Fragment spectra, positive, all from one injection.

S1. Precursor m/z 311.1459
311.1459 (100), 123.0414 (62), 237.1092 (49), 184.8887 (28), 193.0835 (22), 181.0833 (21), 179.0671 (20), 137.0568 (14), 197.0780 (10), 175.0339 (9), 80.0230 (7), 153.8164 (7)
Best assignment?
Ion C14H24NaO6+, likely [M+Na]+ of C14H24O6; structure open. Confidence 0.82. Eluted at 519 s.
Peak assignments: 123.0414 C5H8NaO2+ loss of C9H16O4; 137.0568 C6H10NaO2+ loss of C8H14O4; 179.0671 C8H12NaO3+ loss of C6H12O3; 181.0833 C8H14NaO3+ loss of C6H10O3; 193.0835 C9H14NaO3+ loss of C5H10O3; 197.0780 C8H14NaO4+ loss of C6H10O2; 237.1092 C11H18NaO4+ loss of C3H6O2; 311.1459 precursor

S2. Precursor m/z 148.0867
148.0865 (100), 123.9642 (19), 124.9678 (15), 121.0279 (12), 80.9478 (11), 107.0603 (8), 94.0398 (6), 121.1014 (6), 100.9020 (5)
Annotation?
Tentative composition C8H10N3+. Eluted at 519 s.

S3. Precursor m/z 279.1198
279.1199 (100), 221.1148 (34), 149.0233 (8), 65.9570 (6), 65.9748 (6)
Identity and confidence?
Tentative composition C13H20NaO5+. A better scan would help confirm this. Confidence 0.69. Eluted at 526 s.
Peak assignments: 149.0233 C8H5O3+ loss of C5H15NaO2; 221.1148 C11H18NaO3+ loss of C2H2O2; 279.1199 precursor

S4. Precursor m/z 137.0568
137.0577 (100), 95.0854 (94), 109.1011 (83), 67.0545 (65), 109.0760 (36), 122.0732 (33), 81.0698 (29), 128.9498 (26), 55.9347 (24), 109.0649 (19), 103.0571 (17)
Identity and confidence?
Fragments with one fitting formula: 81.0698 C6H9+, 67.0545 C5H7+. No confident formula. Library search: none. Eluted at 528 s.

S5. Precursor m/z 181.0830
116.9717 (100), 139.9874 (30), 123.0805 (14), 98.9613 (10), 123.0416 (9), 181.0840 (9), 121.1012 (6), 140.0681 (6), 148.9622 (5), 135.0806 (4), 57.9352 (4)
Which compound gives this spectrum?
Tentative composition C8H14NaO3+. May be an in-source fragment. Much of the strong signal is not assigned to this ion. Eluted at 528 s.

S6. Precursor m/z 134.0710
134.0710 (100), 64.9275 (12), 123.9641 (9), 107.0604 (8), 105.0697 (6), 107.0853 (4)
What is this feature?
Ion formula C7H8N3+; adduct and structure open. A better scan would help confirm this. Eluted at 532 s.

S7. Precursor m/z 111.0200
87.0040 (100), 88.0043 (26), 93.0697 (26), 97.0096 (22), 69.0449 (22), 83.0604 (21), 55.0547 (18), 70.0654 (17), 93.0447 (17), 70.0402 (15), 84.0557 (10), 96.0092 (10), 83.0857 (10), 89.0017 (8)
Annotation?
No confident formula. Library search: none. Eluted at 535 s.

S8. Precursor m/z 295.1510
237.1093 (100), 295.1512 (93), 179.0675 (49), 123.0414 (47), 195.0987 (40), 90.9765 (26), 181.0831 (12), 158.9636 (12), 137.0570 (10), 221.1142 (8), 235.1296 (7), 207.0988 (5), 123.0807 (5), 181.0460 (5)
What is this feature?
Tentative composition C14H24NaO5+. Confidence 0.58. Eluted at 536 s.
Peak assignments: 123.0414 C5H8NaO2+ loss of C9H16O3; 123.0807 C8H11O+ loss of C6H13NaO4; 137.0570 C6H10NaO2+ loss of C8H14O3; 179.0675 C8H12NaO3+ loss of C6H12O2; 181.0831 C8H14NaO3+ loss of C6H10O2; 195.0987 C9H16NaO3+ loss of C5H8O2; 207.0988 C10H16NaO3+ loss of C4H8O2; 221.1142 C11H18NaO3+ loss of C3H6O2; 235.1296 C12H20NaO3+ loss of C2H4O2; 237.1093 C11H18NaO4+ loss of C3H6O; 295.1512 precursor

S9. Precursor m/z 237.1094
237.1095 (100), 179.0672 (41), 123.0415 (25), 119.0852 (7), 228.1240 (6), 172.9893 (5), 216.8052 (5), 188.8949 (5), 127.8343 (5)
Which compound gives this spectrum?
Tentative composition C11H18NaO4+. Confidence 0.83. Eluted at 536 s.
Peak assignments: 119.0852 C9H11+ loss of C2H7NaO4; 123.0415 C5H8NaO2+ loss of C6H10O2; 179.0672 C8H12NaO3+ loss of C3H6O; 237.1095 precursor

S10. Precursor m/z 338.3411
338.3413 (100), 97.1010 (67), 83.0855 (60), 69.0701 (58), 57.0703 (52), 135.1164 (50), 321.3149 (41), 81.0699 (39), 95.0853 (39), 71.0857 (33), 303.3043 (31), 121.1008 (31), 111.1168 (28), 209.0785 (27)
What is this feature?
Ion C22H44NO+, likely [M+H]+ of C22H43NO; structure open. Likely class: Fatty Acyls. Confidence 0.94. Eluted at 536 s.
Peak assignments: 57.0703 C4H9+; 69.0701 C5H9+; 71.0857 C5H11+; 81.0699 C6H9+; 83.0855 C6H11+; 95.0853 C7H11+; 97.1010 C7H13+; 111.1168 C8H15+; 121.1008 C9H13+; 135.1164 C10H15+; 303.3043 C22H39+ loss of H2O + NH3; 321.3149 C22H41O+ loss of NH3; 338.3413 precursor

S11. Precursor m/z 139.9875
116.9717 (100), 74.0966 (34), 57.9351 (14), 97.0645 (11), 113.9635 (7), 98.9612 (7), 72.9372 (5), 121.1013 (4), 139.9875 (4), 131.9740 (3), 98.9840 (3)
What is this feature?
Likely inorganic or metal-containing ion. Confidence 0.80. Eluted at 537 s.

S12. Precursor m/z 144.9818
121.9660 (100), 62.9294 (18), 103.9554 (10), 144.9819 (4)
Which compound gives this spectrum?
Likely inorganic or metal-containing ion. Confidence 0.80. Eluted at 545 s.

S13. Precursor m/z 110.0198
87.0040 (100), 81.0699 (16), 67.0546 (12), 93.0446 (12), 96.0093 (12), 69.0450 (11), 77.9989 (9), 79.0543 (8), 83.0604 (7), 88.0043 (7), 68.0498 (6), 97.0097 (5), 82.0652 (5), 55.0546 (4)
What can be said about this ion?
No confident formula. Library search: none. Eluted at 546 s.

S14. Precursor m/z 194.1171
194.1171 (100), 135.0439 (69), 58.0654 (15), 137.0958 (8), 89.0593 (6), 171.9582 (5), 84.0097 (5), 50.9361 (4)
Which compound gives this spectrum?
Tentative composition C11H16NO2+. Confidence 0.66. Eluted at 548 s.
Structure candidates for C11H16NO2 [M]+, most likely first: (3-carboxyphenyl)methyl-trimethylazanium, C[N+](C)(C)Cc1cccc(C(=O)O)c1 (0.46); (4-carboxyphenyl)methyl-trimethylazanium, C[N+](C)(C)Cc1ccc(C(=O)O)cc1 (0.05); not listed (0.49)
Peak assignments: 58.0654 C3H8N+ loss of C8H8O2; 135.0439 C8H7O2+ loss of C3H9N; 137.0958 C9H13O+ loss of C2H3NO; 194.1171 precursor

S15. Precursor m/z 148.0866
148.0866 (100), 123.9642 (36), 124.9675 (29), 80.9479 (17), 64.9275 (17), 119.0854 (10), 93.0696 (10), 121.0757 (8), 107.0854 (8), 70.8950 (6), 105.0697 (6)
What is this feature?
Tentative composition C8H10N3+. A better scan would help confirm this. Eluted at 549 s.

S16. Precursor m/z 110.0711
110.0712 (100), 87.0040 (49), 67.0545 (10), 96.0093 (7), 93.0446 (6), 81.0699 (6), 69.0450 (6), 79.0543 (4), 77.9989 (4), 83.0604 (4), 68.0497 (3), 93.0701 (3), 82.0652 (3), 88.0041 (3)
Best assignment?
Ion C5H8N3+, likely [M+H]+ of C5H7N3; structure open. Eluted at 552 s.

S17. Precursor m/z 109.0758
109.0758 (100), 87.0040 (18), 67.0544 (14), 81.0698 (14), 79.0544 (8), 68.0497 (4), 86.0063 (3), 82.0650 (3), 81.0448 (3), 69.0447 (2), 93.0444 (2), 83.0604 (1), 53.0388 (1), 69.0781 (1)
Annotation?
Ion C6H9N2+, likely [M+H]+ of C6H8N2; structure open. Eluted at 554 s.

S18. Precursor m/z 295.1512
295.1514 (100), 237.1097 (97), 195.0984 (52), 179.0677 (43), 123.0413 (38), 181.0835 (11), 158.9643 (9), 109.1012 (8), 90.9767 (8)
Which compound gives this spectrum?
Ion C14H24NaO5+, likely [M+Na]+ of C14H24O5; structure open. Confidence 0.82. Eluted at 566 s.
Structure candidates for C14H24O5 [M+Na]+, most likely first: CC(CC1COC(C)(C)O1)C1OC(C)(C)OC1C=O (0.10); CC=CC1OC(C)(C)OC1C(O)C1COC(C)(C)O1 (0.05); not listed (0.85)
Peak assignments: 109.1012 C8H13+ loss of C6H11NaO5; 123.0413 C5H8NaO2+ loss of C9H16O3; 179.0677 C8H12NaO3+ loss of C6H12O2; 181.0835 C8H14NaO3+ loss of C6H10O2; 195.0984 C9H16NaO3+ loss of C5H8O2; 237.1097 C11H18NaO4+ loss of C3H6O; 295.1514 precursor

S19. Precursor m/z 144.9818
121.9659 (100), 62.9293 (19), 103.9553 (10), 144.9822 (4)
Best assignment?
Likely inorganic or metal-containing ion. Confidence 0.80. Eluted at 576 s.

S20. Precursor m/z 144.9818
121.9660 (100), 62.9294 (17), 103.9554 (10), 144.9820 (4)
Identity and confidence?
Likely inorganic or metal-containing ion. Confidence 0.80. Eluted at 606 s.

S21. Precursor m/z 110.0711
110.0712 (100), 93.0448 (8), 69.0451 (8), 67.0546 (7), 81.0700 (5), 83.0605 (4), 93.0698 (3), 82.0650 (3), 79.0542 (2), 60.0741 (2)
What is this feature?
Ion formula C5H8N3+; adduct and structure open. Eluted at 613 s.

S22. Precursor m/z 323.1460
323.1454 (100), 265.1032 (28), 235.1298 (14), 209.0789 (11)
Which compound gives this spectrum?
Ion formula C15H24NaO6+; adduct and structure open. A better scan would help confirm this. Eluted at 624 s.

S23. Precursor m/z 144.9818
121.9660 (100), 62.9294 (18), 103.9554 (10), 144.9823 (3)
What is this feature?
Likely inorganic or metal-containing ion. Confidence 0.80. Eluted at 697 s.

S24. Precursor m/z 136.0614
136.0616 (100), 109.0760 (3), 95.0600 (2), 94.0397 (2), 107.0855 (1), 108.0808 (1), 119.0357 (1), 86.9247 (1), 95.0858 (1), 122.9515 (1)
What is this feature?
Ion formula C5H6N5+; adduct and structure open. Eluted at 706 s.

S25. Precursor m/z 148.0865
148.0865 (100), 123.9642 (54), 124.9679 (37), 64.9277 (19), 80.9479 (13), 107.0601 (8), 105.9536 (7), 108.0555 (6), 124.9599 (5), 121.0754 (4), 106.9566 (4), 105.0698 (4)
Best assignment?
Tentative composition C8H10N3+. Much of the strong signal is not assigned to this ion. Eluted at 706 s.

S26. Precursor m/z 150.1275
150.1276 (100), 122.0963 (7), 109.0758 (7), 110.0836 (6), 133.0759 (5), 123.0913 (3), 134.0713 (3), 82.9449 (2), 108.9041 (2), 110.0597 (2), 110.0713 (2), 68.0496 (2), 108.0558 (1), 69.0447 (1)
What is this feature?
Ion formula C10H16N+; adduct and structure open. Eluted at 707 s.

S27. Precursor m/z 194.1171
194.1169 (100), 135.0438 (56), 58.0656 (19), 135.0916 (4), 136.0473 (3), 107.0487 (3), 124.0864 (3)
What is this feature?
Tentatively (4-carboxyphenyl)methyl-trimethylazanium, C[N+](C)(C)Cc1ccc(C(=O)O)cc1 (C11H16NO2, [M]+). Confidence 0.57. Eluted at 707 s.
Structure candidates for C11H16NO2 [M]+, most likely first: (4-carboxyphenyl)methyl-trimethylazanium, C[N+](C)(C)Cc1ccc(C(=O)O)cc1 (0.57); (3-carboxyphenyl)methyl-trimethylazanium, C[N+](C)(C)Cc1cccc(C(=O)O)c1 (0.06); not listed (0.37)
Peak assignments: 58.0656 C3H8N+ loss of C8H8O2; 107.0487 C7H7O+ loss of C4H9NO; 135.0438 C8H7O2+ loss of C3H9N; 194.1169 precursor

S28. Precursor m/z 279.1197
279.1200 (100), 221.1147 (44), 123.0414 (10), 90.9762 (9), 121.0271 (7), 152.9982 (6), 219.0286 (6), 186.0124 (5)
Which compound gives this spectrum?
Tentative composition C13H20NaO5+. A better scan would help confirm this. Confidence 0.70. Eluted at 708 s.
Peak assignments: 123.0414 C5H8NaO2+ loss of C8H12O3; 221.1147 C11H18NaO3+ loss of C2H2O2; 279.1200 precursor

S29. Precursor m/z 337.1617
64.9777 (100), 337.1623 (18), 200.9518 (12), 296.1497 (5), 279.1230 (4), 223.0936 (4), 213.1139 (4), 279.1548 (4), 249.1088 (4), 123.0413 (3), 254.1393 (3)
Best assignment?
Tentative composition C16H26NaO6+. This spectrum alone may not be enough to confirm it. Much of the strong signal is not assigned to this ion. Eluted at 709 s.

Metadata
Mass spectrometer: Q Exactive
Run type: blank
Method: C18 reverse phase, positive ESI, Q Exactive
Project: SD Zoo - Rhino fecal samples 2019
